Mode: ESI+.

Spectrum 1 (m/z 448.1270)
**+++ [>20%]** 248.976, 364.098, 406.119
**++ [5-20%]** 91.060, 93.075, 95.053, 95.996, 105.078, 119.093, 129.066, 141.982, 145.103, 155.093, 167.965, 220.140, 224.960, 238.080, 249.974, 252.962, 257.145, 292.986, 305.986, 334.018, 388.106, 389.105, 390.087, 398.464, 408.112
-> Fragments with one fitting formula: 155.093 C6H11N4O+, 145.103 C11H13+, 129.066 C5H9N2O2+. RT = 10.2 min

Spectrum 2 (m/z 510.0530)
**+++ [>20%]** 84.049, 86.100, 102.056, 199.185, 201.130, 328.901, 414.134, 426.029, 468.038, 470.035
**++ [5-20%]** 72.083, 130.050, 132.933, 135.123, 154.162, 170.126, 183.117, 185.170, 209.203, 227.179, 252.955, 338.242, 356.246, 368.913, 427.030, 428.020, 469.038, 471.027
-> Fragments with one fitting formula: 130.050 C5H8NO3+, 102.056 C4H8NO2+. RT = 10.2 min

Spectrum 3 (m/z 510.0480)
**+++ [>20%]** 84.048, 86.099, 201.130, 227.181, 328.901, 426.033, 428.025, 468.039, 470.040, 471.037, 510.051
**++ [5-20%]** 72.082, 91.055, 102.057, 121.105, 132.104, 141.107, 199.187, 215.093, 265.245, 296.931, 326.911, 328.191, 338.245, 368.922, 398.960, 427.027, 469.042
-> Fragments with one fitting formula: 91.055 C7H7+, 72.082 C4H10N+. RT = 10.3 min

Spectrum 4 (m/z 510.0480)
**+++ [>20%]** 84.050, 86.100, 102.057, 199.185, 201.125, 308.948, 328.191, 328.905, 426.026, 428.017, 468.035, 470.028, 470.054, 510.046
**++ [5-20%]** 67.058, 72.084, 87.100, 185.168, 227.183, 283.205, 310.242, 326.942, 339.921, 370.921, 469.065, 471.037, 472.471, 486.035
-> Not annotated. RT = 10.3 min

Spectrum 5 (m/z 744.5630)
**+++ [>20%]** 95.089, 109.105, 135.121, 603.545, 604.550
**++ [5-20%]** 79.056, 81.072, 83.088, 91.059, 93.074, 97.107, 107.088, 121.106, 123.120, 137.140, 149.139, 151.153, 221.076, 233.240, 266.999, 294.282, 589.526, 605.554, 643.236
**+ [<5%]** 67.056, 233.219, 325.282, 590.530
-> Ion formula probably C41H79NO8P+. Much of the strong signal is not assigned to this ion. RT = 10.6 min

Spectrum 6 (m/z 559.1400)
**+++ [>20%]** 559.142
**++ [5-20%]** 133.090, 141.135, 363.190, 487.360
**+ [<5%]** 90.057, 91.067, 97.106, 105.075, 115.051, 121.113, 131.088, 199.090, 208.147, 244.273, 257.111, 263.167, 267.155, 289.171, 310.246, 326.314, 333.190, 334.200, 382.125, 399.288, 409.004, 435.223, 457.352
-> Ion formula probably C32H24NaO8+. This scan alone may not settle the call. RT = 10.7 min

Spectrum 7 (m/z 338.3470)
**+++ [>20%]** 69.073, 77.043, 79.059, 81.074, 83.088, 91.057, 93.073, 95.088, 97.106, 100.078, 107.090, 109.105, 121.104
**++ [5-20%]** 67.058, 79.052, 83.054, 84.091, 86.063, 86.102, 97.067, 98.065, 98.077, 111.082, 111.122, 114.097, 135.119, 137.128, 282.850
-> Fragments with one fitting formula: 111.082 C7H11O+. RT = 10.8 min

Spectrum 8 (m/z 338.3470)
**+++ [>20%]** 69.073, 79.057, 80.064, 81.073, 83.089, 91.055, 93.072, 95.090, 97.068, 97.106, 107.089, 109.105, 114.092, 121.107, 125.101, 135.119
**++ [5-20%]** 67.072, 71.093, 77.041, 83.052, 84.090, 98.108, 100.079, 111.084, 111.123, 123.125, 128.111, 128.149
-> Fragments with one fitting formula: 114.092 C6H12NO+, 91.055 C7H7+. RT = 10.8 min

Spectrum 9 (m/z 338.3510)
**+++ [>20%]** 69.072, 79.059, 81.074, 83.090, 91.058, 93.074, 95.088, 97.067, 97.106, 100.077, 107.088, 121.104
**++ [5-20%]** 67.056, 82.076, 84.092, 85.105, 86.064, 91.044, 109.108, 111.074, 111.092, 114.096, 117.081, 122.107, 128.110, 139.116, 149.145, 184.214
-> Not annotated. RT = 10.8 min

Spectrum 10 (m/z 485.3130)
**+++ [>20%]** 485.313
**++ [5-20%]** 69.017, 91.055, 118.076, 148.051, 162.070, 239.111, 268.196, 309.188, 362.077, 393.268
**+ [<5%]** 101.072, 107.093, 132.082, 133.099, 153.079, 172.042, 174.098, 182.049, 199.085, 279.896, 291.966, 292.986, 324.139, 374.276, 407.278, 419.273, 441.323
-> Mass differences fit CO2 to 441.323. Fragments with one fitting formula: 132.082 C9H10N+, 101.072 C4H9N2O+, 91.055 C7H7+. RT = 10.8 min

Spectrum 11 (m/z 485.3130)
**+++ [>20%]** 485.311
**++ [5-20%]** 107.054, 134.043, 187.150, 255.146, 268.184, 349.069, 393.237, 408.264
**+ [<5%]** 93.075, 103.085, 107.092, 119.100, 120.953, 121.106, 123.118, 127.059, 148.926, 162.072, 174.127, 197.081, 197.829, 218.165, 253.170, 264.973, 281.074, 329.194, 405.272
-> Fragments with one fitting formula: 123.118 C9H15+. RT = 10.8 min

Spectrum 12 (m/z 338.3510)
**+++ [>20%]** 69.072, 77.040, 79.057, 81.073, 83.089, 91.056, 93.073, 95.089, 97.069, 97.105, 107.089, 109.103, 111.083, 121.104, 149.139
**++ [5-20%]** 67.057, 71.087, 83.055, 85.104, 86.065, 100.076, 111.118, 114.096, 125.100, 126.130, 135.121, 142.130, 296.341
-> Fragments with one fitting formula: 111.118 C8H15+, 100.076 C5H10NO+, 91.056 C7H7+. RT = 10.8 min

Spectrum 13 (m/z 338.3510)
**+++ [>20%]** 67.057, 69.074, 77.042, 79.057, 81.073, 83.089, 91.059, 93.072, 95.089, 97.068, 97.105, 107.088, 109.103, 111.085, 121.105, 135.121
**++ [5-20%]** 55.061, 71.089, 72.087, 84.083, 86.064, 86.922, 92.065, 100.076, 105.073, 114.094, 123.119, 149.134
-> Fragments with one fitting formula: 100.076 C5H10NO+. RT = 10.8 min

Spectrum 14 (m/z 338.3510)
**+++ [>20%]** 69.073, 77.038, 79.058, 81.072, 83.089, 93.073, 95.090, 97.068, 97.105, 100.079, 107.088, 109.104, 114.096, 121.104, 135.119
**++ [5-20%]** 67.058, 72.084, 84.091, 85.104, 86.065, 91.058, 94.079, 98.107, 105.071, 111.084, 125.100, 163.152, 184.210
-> Fragments with one fitting formula: 105.071 C8H9+. RT = 10.9 min

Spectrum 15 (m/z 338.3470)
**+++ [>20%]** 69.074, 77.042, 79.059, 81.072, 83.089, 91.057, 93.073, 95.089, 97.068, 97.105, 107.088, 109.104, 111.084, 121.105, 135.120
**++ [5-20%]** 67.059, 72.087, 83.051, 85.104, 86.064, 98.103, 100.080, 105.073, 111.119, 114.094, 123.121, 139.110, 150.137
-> No confident match or formula. RT = 10.9 min

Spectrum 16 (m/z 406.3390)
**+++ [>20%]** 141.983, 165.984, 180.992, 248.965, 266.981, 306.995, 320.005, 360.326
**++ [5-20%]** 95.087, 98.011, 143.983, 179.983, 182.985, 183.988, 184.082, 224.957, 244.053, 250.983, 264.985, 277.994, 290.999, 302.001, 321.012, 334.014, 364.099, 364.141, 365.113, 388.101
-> Fragments with one fitting formula: 95.087 C7H11+. RT = 11.0 min

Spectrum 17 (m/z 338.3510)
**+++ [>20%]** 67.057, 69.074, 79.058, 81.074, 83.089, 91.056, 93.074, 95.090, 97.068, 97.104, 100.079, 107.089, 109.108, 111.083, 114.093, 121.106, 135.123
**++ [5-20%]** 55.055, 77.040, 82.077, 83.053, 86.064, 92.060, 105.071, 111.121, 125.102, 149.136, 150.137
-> Fragments with one fitting formula: 105.071 C8H9+, 91.056 C7H7+, 55.055 C4H7+. RT = 11.0 min

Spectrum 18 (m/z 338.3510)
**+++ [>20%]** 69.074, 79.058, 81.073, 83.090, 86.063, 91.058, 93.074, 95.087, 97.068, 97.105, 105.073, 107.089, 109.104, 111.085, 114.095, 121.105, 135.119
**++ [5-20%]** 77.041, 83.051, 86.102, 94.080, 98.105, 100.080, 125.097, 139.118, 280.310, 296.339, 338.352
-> Mass differences fit C2H2O to 296.339. Fragments with one fitting formula: 125.097 C8H13O+. RT = 11.0 min

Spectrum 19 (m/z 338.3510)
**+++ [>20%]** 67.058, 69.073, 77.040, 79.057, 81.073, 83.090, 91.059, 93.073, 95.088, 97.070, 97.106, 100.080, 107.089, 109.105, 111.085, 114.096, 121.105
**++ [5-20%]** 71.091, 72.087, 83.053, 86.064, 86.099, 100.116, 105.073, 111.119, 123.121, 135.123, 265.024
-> Not annotated. RT = 11.1 min

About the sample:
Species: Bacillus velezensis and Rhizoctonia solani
Mass spectrometer: Xevo G2 Q-Tof
Preparation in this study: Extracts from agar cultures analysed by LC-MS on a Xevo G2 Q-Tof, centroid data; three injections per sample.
Treatment: co-culture with R. solani
Setting: interaction zone
Title: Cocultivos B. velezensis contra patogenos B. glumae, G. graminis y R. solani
